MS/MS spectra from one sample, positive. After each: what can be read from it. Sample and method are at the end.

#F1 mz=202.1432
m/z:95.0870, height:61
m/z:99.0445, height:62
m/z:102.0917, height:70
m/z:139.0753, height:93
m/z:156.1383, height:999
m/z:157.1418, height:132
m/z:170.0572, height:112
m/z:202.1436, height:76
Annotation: Ion C10H20NO3+, likely [M+H]+ of C10H19NO3; structure open. (p = 0.85). Retention time: 1.8 min.
Annotated peaks: 99.0445 C5H7O2+ | 102.0917 C5H12NO+ | 139.0753 C8H11O2+ | 156.1383 C9H18NO+ | 202.1436 C10H20NO3+ precursor

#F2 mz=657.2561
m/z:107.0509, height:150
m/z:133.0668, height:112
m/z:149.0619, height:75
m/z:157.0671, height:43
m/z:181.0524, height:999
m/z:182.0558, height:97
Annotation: Tentative composition C34H41O13+. A better scan would help confirm this. Some main peaks are unassigned, so the spectrum may be mixed. Retention time: 3.4 min.

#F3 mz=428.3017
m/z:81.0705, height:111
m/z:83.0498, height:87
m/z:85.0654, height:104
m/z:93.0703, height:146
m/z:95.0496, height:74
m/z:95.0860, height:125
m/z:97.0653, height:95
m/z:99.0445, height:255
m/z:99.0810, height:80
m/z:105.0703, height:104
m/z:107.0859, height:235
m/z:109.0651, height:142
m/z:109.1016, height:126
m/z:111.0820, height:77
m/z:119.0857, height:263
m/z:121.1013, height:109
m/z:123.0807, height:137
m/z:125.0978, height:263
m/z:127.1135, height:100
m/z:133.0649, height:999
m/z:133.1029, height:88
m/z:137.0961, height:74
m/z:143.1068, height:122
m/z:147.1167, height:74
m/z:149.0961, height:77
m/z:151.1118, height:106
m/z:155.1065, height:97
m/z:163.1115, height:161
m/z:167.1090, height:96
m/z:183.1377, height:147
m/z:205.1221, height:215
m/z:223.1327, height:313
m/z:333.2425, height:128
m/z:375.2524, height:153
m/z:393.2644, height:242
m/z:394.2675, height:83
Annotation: Ion C23H42NO6+, likely [M+NH4]+ of C23H38O6; structure open. (p = 0.82). Retention time: 4.5 min.
Annotated peaks: 81.0705 C6H9+ | 83.0498 C5H7O+ | 85.0654 C5H9O+ | 93.0703 C7H9+ | 95.0496 C6H7O+ | 95.0860 C7H11+ | 97.0653 C6H9O+ | 99.0445 C5H7O2+ | 99.0810 C6H11O+ | 105.0703 C8H9+ | 107.0859 C8H11+ | 109.0651 C7H9O+ | 109.1016 C8H13+ | 119.0857 C9H11+ | 133.0649 C9H9O+ | 137.0961 C9H13O+ | 143.1068 C8H15O2+ | 147.1167 C11H15+ | 149.0961 C10H13O+ | 151.1118 C10H15O+ | 155.1065 C9H15O2+ | 163.1115 C11H15O+ | 183.1377 C11H19O2+ | 205.1221 C13H17O2+ | 223.1327 C13H19O3+ | 333.2425 C21H33O3+ | 375.2524 C23H35O4+ | 393.2644 C23H37O5+

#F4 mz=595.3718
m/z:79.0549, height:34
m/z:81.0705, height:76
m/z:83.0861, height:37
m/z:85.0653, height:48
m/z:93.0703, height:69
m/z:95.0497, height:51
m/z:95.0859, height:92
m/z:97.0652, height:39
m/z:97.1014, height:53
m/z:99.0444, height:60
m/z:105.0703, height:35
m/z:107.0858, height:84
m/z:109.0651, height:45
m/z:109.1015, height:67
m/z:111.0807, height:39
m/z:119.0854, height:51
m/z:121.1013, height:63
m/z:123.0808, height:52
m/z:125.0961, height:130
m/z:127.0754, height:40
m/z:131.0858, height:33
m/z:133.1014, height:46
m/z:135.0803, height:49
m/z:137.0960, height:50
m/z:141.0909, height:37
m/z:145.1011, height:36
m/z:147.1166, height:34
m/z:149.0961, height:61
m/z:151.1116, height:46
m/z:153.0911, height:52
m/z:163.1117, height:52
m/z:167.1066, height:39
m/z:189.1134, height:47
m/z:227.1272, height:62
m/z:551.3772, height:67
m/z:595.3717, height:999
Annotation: Fragments with one fitting formula: 163.1117 C11H15O+, 151.1116 C10H15O+, 149.0961 C10H13O+, 147.1166 C11H15+, 145.1011 C11H13+, 137.0960 C9H13O+, 133.1014 C10H13+, 131.0858 C10H11+, 127.0754 C7H11O2+, 119.0854 C9H11+, 111.0807 C7H11O+, 109.1015 C8H13+, 109.0651 C7H9O+, 107.0858 C8H11+, 105.0703 C8H9+, 99.0444 C5H7O2+, 97.1014 C7H13+, 97.0652 C6H9O+, 95.0859 C7H11+, 95.0497 C6H7O+, 93.0703 C7H9+, 85.0653 C5H9O+, 83.0861 C6H11+, 81.0705 C6H9+, 79.0549 C6H7+. Retention time: 4.9 min.

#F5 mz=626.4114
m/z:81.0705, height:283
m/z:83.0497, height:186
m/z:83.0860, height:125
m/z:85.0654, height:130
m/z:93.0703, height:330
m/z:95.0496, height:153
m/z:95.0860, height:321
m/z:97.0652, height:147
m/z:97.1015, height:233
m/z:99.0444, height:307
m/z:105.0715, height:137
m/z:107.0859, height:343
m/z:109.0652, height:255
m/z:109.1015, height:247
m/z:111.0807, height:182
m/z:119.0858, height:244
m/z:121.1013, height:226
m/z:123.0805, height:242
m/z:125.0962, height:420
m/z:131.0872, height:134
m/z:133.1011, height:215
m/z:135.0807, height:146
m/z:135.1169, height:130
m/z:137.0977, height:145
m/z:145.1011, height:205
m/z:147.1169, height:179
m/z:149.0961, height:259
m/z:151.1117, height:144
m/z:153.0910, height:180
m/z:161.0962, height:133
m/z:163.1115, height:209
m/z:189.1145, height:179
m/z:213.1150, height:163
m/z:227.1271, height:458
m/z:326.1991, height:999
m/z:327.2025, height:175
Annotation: Fragments with one fitting formula: 151.1117 C10H15O+, 149.0961 C10H13O+, 147.1169 C11H15+, 145.1011 C11H13+, 135.1169 C10H15+, 133.1011 C10H13+, 119.0858 C9H11+, 111.0807 C7H11O+, 109.1015 C8H13+, 109.0652 C7H9O+, 107.0859 C8H11+, 99.0444 C5H7O2+, 97.1015 C7H13+, 97.0652 C6H9O+, 95.0860 C7H11+, 95.0496 C6H7O+, 93.0703 C7H9+, 85.0654 C5H9O+, 83.0860 C6H11+, 83.0497 C5H7O+, 81.0705 C6H9+. Retention time: 5.0 min.

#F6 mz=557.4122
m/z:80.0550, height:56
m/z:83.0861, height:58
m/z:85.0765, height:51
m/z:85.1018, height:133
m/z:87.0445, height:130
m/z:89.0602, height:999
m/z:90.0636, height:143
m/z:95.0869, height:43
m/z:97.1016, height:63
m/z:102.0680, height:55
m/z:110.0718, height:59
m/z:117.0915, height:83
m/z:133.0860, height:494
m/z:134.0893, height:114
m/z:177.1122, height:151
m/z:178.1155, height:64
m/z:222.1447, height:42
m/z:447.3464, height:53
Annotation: Fragments with one fitting formula: 133.0860 C6H13O3+, 117.0915 C6H13O2+, 97.1016 C7H13+, 89.0602 C4H9O2+, 87.0445 C4H7O2+, 85.1018 C6H13+, 85.0765 C4H9N2+, 83.0861 C6H11+. Retention time: 5.9 min.

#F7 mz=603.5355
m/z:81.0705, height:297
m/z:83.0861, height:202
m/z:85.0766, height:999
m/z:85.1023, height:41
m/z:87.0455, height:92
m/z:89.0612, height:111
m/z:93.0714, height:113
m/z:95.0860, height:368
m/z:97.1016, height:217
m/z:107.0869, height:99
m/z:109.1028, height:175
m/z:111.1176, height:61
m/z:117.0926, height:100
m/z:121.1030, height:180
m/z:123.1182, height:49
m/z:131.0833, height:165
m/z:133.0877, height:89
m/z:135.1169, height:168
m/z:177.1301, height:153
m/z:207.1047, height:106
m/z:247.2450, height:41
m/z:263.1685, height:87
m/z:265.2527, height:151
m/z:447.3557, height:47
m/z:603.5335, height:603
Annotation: Fragments with one fitting formula: 135.1169 C10H15+, 111.1176 C8H15+, 97.1016 C7H13+, 95.0860 C7H11+, 85.0766 C4H9N2+, 83.0861 C6H11+, 81.0705 C6H9+. Retention time: 6.7 min.

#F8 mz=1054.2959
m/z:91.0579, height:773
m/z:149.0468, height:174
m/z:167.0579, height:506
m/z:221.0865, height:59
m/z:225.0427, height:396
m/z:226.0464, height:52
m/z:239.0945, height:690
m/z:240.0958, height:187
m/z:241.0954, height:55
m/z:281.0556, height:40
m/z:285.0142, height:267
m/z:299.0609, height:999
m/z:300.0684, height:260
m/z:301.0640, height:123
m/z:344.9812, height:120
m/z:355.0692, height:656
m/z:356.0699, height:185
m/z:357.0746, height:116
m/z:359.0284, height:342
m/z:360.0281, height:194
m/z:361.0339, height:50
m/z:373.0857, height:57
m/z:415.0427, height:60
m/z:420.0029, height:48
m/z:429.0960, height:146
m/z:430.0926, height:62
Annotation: Likely siloxane background ion. (p = 0.95). Retention time: 7.0 min.

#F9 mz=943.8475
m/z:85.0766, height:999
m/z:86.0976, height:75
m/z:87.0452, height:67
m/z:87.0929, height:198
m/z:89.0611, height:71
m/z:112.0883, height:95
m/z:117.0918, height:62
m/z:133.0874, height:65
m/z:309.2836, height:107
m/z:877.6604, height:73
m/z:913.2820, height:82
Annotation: Fragments with one fitting formula: 117.0918 C6H13O2+, 85.0766 C4H9N2+. Retention time: 7.4 min.

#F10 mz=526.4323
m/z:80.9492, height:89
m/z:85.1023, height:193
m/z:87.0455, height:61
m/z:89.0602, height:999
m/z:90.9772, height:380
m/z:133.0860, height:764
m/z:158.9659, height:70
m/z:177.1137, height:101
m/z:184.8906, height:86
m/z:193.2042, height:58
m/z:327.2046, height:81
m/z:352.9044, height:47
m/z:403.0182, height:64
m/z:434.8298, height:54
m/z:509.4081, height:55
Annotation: Tentative composition C27H60NO8+. A better scan would help confirm this. (p = 0.61). Retention time: 7.8 min.
Chance of each structure for C27H56O8 [M+NH4]+: CCCCCCCCCCCCCOCCOCCOCCOCCOCCOCCOCCO, p=0.10 | CCCCCCCCCCCC(C)OCCOCCOCCOCCOCCOCCOCCO (in silico), p=0.06 | not listed, p=0.84
Annotated peaks: 85.1023 C6H13+

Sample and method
Listed for the study as a whole: Homo sapiens, environmental samples
Instrument: Orbitrap (Q-Exactive)
Study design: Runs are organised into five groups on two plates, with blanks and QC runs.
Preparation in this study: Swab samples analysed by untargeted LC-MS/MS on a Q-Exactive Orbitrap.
Material: swab
